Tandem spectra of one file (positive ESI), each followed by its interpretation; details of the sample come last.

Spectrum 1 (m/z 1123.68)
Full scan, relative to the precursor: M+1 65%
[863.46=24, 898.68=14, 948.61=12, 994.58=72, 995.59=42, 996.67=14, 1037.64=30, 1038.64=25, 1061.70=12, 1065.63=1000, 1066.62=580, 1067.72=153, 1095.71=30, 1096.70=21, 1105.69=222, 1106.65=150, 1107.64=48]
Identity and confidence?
Tentative composition C60H92N8NaO11+. This spectrum alone may not be enough to confirm it. Estimated probability 0.66. Observed at 18.2 min. Energy setting: 35.
Candidates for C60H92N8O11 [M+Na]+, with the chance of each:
0.46 Aureobasidin A, CCC(C)C1NC(=O)C2CCCN2C(=O)C(Cc2ccccc2)N(C)C(=O)C(Cc2ccccc2)NC(=O)C(C(C)C)N(C)C(=O)C(C(C)CC)OC(=O)C(C(C)(C)O)N(C)C(=O)C(CC(C)C)NC(=O)C(C(C)C)N(C)C1=O
0.54 something else

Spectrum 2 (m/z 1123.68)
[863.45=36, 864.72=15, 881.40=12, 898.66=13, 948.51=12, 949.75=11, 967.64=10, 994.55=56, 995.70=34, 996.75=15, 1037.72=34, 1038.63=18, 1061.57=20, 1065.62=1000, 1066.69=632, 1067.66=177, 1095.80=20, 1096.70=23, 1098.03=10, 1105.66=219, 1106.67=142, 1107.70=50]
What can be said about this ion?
Tentative composition C60H92N8NaO11+. This spectrum alone may not be enough to confirm it. Observed at 16.0 min. Energy setting: 35.

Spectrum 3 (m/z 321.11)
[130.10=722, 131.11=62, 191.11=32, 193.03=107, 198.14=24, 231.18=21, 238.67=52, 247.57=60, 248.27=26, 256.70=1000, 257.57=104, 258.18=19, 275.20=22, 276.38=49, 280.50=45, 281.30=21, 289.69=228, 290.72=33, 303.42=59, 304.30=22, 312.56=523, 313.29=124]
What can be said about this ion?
Tentative composition C12H21N2O6S+. This spectrum alone may not be enough to confirm it. Observed at 14.9 min. Energy setting: 35.

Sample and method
Source given for the study: Lotus japonicus
Instrument: LTQ-FT (Thermo Fisher Scientific)
Sample: organism: Lotus japonicus; tissue: leaf; ecotype: B-129
Title: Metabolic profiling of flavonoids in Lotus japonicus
